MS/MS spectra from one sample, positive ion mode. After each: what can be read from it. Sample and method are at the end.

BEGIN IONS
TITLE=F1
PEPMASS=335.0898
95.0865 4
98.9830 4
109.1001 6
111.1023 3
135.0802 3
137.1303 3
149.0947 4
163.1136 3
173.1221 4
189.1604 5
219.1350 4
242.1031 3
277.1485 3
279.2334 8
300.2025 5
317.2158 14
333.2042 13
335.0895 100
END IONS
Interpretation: By mass alone: 95.0865 C7H11+. tR 289 s.

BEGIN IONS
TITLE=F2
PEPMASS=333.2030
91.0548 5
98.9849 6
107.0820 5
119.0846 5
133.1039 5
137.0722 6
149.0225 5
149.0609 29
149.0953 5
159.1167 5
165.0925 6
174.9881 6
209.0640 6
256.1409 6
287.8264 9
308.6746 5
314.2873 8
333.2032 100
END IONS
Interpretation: By mass alone: 107.0820 C3H11N2O2+, 91.0548 C7H7+. Commonly read as 91.0548 (benzyl or tropylium), though other structures fit. tR 291 s.

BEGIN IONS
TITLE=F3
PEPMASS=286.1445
86.0977 6 C5H12N+
134.1054 3
135.0444 17 C8H7O2+
142.9972 2
143.0471 7
144.0547 5
147.1213 4
159.0452 2 C10H7O2+
161.0609 4 C10H9O2+
173.0593 5
189.1005 3
201.0560 50 C12H9O3+ loss of C5H11N
202.0611 8
216.9687 2
227.1980 3
244.1530 3
284.3321 2
286.1444 100 C17H20NO3+ (precursor)
END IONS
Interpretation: [M+H]+ of C17H19NO3; best candidate, uncertain: Piperine, O=C(C=CC=Cc1ccc2c(c1)OCO2)N1CCCCC1. Class: Benzodioxoles. tR 292 s.
Ranked candidates for C17H19NO3 [M+H]+: Piperine, O=C(C=CC=Cc1ccc2c(c1)OCO2)N1CCCCC1 (58%); CC1CCCN1C(=O)C=CC=Cc1ccc2c(c1)OCO2 (4%); other (38%)

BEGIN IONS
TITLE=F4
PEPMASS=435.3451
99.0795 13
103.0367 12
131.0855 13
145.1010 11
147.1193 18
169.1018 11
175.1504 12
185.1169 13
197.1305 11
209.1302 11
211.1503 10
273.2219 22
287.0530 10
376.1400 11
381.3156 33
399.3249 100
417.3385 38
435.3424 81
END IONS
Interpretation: Precursor loses 2 H2O to 399.3249, 3 H2O to 381.3156. By mass alone: 169.1018 C13H13+, 145.1010 C11H13+, 131.0855 C10H11+. tR 294 s.

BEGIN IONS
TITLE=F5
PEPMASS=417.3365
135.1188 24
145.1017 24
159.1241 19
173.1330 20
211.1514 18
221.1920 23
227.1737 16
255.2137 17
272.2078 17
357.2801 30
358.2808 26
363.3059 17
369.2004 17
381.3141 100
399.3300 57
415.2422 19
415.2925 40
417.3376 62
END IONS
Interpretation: The ion is C27H45O3+. tR 295 s.

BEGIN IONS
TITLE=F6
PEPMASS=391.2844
121.1043 8
131.0886 7
133.1000 6
143.0875 7
147.1192 11
159.1180 10 C12H15+
161.1310 7
173.1314 6
199.1497 8 C15H19+
203.1474 7
213.1660 11 C16H21+
337.2504 33
338.2539 10
355.2632 100 C24H35O2+ loss of 2 H2O
356.2683 30
373.2738 71 C24H37O3+ loss of H2O
374.2769 15
391.2794 8
END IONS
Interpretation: [M+H]+ of C24H38O4; best candidate, uncertain: 12-Ketolithocholic acid, CC(CCC(=O)O)C1CCC2C3CCC4CC(O)CCC4(C)C3CC(=O)C12C. Class: Steroids and steroid derivatives. A better scan would help confirm this. tR 295 s.
Ranked candidates for C24H38O4 [M+H]+: 12-Ketolithocholic acid, CC(CCC(=O)O)C1CCC2C3CCC4CC(O)CCC4(C)C3CC(=O)C12C (56%); CC(CCC(=O)O)C1CCC2C3CCC4CCCCC4(C)C3C(=O)C(O)C12C (6%); 3beta-Hydroxy-11-oxo-5beta-cholan-24-oic Acid, CC(CCC(=O)O)C1CCC2C3CCC4CC(O)CCC4(C)C3C(=O)CC12C (4%); 3a,7k-chenodeoxy-cholic-acid, CC(CCC(=O)O)C1CCC2C3C(=O)CC4CC(O)CCC4(C)C3CCC12C (3%); 7beta-Hydroxy-12-oxo-5beta-cholan-24-oic Acid, CC(CCC(=O)O)C1CCC2C3C(O)CC4CCCCC4(C)C3CC(=O)C12C (3%); other (28%)

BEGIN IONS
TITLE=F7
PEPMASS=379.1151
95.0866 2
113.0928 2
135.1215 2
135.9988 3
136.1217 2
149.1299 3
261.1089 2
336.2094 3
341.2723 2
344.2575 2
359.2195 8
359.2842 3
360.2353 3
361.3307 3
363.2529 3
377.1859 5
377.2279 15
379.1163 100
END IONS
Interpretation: By mass alone: 95.0866 C7H11+. tR 296 s.

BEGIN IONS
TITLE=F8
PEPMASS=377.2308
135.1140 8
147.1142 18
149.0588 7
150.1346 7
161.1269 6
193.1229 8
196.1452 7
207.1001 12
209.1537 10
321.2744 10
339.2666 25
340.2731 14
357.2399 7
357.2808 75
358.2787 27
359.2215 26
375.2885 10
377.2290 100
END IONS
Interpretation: Precursor loses H2O to 359.2215. tR 297 s.

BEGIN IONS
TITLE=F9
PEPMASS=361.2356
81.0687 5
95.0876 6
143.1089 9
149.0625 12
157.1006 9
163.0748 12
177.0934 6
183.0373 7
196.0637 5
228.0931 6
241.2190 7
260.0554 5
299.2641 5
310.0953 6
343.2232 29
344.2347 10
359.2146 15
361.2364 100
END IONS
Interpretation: Ion formula probably C20H34NaO4+. tR 297 s.

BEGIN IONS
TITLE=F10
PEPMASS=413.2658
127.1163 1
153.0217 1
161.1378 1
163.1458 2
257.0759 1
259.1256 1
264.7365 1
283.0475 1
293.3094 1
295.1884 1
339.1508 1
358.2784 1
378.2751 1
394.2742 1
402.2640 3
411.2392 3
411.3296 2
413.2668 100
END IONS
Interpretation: The ion is C24H38NaO4+. This ion alone may not settle the call. tR 300 s.

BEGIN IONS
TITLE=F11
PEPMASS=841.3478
117.0713 4 C9H9+
221.1352 7
279.1758 6 C20H23O+
339.1907 8
357.2787 8
411.1930 6
429.2130 6
453.1900 8 C24H30NaO7+
465.2616 5 C27H38NaO5+
481.2111 8 C24H33O10+
661.2884 4 C32H46NaO13+
721.3151 12
781.3320 18
782.3293 7
837.4996 5
839.4698 6
839.4998 7
841.3469 100 C38H58NaO19+ (precursor)
END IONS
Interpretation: Ion formula probably C38H58NaO19+. tR 300 s.

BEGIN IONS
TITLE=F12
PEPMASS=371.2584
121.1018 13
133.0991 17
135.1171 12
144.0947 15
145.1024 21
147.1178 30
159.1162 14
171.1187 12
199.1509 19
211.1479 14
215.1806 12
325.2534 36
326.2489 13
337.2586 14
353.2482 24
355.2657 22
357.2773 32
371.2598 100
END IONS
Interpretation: The ion is C24H35O3+. tR 302 s.

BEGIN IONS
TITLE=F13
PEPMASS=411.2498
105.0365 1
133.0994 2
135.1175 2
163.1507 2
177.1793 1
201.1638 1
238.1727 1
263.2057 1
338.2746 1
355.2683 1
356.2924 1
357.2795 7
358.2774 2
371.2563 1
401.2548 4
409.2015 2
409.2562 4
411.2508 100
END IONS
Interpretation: The ion is C24H36NaO4+. This ion alone may not settle the call. tR 302 s.

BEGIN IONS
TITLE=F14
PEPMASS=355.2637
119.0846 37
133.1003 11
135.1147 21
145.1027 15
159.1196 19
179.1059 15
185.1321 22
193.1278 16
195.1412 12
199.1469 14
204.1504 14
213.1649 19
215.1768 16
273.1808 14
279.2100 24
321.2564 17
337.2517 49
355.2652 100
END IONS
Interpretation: Ion formula probably C24H35O2+. May be an in-source fragment. tR 304 s.

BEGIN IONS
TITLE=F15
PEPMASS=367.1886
134.9827 17
145.1016 5 C11H13+
152.9955 74 C3H6O5P+
162.9802 36 C4H4O5P+
178.0657 5
180.9914 100 C4H6O6P+
198.9987 56
212.0968 4
237.0542 23 C8H14O6P+
238.0552 5
255.0627 36 C8H16O7P+
293.1196 9
311.1258 28 C12H24O7P+ loss of C4H8
347.1400 5
347.2463 5
349.1746 6
365.1379 46
365.1919 6
END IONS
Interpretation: Ion formula probably C16H32O7P+. tR 305 s.

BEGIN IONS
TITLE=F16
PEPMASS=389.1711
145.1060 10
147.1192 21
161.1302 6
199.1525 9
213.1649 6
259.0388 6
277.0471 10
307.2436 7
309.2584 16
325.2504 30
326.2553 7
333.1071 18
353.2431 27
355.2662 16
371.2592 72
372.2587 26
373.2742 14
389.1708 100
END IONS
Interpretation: Ion formula probably C16H31NaO7P+. This ion alone may not settle the call. Some main peaks are unassigned, so the spectrum may be mixed. tR 305 s.

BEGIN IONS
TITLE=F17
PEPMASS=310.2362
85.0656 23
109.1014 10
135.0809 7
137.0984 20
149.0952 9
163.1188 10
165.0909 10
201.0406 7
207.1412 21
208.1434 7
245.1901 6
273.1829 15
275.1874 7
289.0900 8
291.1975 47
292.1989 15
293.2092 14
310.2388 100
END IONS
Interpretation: The ion is C16H33NNaO3+. This ion alone may not settle the call. tR 308 s.

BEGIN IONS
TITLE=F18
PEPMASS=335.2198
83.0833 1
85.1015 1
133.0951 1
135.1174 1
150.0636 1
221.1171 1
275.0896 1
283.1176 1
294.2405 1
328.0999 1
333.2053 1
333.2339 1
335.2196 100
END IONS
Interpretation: The ion is C18H32NaO4+. A better scan would help confirm this. tR 311 s.

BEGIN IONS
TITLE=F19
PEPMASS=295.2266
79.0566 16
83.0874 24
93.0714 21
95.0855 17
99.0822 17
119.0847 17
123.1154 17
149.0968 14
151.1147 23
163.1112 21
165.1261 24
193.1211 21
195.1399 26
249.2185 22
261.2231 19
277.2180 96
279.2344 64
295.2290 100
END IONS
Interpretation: The ion is C18H31O3+. tR 312 s.

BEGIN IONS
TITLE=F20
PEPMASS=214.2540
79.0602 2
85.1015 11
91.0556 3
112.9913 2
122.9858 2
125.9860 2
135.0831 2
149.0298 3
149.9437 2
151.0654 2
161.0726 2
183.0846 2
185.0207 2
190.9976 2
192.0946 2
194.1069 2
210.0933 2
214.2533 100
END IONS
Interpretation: Ion formula probably C14H32N+. tR 312 s.

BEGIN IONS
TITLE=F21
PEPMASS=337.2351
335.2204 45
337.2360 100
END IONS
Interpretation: C18H34NaO4+; most likely C18H34O4 as [M+Na]+. No structure assigned. tR 315 s.

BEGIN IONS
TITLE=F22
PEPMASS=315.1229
105.0341 10 C7H5O+
149.0604 100 C9H9O2+
150.0636 13
END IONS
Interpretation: Likely Diethylene glycol dibenzoate, O=C(OCCOCCOC(=O)c1ccccc1)c1ccccc1 or a close isomer (C18H18O5, [M+H]+). tR 318 s.
Ranked candidates for C18H18O5 [M+H]+: Diethylene glycol dibenzoate, O=C(OCCOCCOC(=O)c1ccccc1)c1ccccc1 (42%); other (58%)

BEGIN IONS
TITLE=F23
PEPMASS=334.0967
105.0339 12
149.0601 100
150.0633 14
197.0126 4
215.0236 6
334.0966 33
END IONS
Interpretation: Unassigned. tR 318 s.

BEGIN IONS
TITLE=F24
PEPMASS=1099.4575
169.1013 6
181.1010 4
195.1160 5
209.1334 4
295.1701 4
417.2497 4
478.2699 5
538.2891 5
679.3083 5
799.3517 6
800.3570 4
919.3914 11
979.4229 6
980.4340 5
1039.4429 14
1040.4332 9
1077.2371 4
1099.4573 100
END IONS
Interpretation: Precursor loses C2H4O2 to 1039.4429. By mass alone: 169.1013 C13H13+. tR 326 s.

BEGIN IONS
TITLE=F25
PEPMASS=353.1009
233.0786 100 C11H14NaO4+
234.0821 13
353.1009 89 C18H18NaO6+ (precursor)
END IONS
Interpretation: C18H18NaO6+; most likely C18H18O6 as [M+Na]+. No structure assigned. A better scan would help confirm this. tR 329 s.
Ranked candidates for C18H18O6 [M+Na]+: O=C(OCCOCCOC(=O)c1ccccc1O)c1ccccc1 (in silico) (18%); other (82%)

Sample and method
Instrument: maXis
Run details: run type: blank
Study: Danone fermentation study
